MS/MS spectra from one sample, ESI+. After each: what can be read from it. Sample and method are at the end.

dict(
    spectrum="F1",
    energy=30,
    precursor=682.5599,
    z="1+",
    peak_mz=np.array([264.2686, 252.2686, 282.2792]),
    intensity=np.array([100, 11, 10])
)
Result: Probably HexCer 34:1;O2, C40H77NO8, as [M+H-H2O]+. RT = 18.9 min.
Peak assignments: m/z 282.2792 C18H36NO+; m/z 264.2686 C18H34N+; m/z 252.2686 C17H34N+

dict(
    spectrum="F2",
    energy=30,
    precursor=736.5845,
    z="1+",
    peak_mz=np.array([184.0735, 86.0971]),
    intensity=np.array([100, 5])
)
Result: A weak lead: PC O-32:0;O, C40H82NO8P, [M+H]+. RT = 19.0 min.
Peak assignments: m/z 184.0735 C5H15NO4P+; m/z 86.0971 C5H12N+

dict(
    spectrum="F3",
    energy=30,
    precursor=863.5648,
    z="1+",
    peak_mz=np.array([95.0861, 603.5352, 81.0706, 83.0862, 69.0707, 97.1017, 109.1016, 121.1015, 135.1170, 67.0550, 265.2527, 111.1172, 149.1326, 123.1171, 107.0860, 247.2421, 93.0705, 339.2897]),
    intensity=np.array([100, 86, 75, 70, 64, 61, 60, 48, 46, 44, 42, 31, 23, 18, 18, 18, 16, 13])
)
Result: Likely formula C45H83O13P ([M+H]+, ion C45H84O13P+). RT = 19.1 min.
Peak assignments: m/z 603.5352 C39H71O4+; m/z 339.2897 C21H39O3+; m/z 265.2527 C18H33O+; m/z 247.2421 C18H31+; m/z 149.1326 C11H17+; m/z 135.1170 C10H15+; m/z 123.1171 C9H15+; m/z 121.1015 C9H13+; m/z 111.1172 C8H15+; m/z 109.1016 C8H13+; m/z 107.0860 C8H11+; m/z 97.1017 C7H13+; m/z 95.0861 C7H11+; m/z 93.0705 C7H9+; m/z 83.0862 C6H11+; m/z 81.0706 C6H9+; m/z 69.0707 C5H9+; m/z 67.0550 C5H7+

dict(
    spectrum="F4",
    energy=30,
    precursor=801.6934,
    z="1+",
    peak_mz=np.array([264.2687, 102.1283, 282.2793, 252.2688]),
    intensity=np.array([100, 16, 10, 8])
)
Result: A weak lead: HexCer 40:1;O2, C46H89NO8, [M+NH4]+. RT = 18.9 min.
Peak assignments: m/z 282.2793 C18H36NO+; m/z 264.2687 C18H34N+; m/z 252.2688 C17H34N+; m/z 102.1283 C6H16N+

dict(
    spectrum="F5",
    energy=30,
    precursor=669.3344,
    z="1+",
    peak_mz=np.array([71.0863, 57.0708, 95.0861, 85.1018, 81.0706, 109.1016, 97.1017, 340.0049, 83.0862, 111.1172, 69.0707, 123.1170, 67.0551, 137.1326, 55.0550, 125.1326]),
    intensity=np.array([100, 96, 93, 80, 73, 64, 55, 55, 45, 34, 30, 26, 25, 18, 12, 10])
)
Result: Fragments with one fitting formula: 137.1326 C10H17+, 125.1326 C9H17+, 123.1170 C9H15+, 111.1172 C8H15+, 109.1016 C8H13+, 97.1017 C7H13+, 95.0861 C7H11+, 85.1018 C6H13+, 83.0862 C6H11+, 81.0706 C6H9+, 71.0863 C5H11+, 69.0707 C5H9+, 55.0550 C4H7+. Formula: undetermined. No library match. RT = 19.1 min

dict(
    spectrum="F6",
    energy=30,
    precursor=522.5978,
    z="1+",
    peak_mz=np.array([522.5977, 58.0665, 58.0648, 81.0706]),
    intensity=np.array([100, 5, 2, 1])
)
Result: Composition C36H76N+; not identified further. RT = 19.2 min

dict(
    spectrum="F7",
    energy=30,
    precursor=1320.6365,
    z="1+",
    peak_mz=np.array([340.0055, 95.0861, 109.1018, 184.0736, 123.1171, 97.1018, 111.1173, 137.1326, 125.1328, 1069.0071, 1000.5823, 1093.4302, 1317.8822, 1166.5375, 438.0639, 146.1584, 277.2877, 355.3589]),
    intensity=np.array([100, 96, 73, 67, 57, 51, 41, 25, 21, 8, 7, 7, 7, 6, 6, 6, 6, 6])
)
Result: Fragments with one fitting formula: 137.1326 C10H17+, 125.1328 C9H17+, 123.1171 C9H15+, 111.1173 C8H15+, 109.1018 C8H13+, 97.1018 C7H13+, 95.0861 C7H11+. Formula: undetermined. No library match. RT = 19.2 min

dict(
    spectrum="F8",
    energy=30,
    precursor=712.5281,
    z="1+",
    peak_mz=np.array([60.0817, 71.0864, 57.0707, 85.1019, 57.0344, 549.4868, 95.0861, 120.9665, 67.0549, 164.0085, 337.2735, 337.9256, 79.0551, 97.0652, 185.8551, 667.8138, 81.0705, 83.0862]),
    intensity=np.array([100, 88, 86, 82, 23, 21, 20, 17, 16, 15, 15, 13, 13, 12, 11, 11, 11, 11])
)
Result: Ion formula probably C38H76NNaO7P+. This ion alone may not settle the call. RT = 19.1 min.
Peak assignments: m/z 337.2735 C21H37O3+; m/z 164.0085 C2H8NNaO4P+; m/z 97.0652 C6H9O+; m/z 95.0861 C7H11+; m/z 85.1019 C6H13+; m/z 83.0862 C6H11+; m/z 81.0705 C6H9+; m/z 79.0551 C6H7+; m/z 71.0864 C5H11+; m/z 67.0549 C5H7+; m/z 60.0817 C3H10N+; m/z 57.0707 C4H9+; m/z 57.0344 C3H5O+

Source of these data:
Sample origin: Homo sapiens
MS platform: Thermo Q Exactive Orbitrap
Preparation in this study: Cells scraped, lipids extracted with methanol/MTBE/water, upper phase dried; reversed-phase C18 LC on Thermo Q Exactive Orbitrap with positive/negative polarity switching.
Material: pancreatic cancer cells
Strain: MiaPaCa-2
Extract: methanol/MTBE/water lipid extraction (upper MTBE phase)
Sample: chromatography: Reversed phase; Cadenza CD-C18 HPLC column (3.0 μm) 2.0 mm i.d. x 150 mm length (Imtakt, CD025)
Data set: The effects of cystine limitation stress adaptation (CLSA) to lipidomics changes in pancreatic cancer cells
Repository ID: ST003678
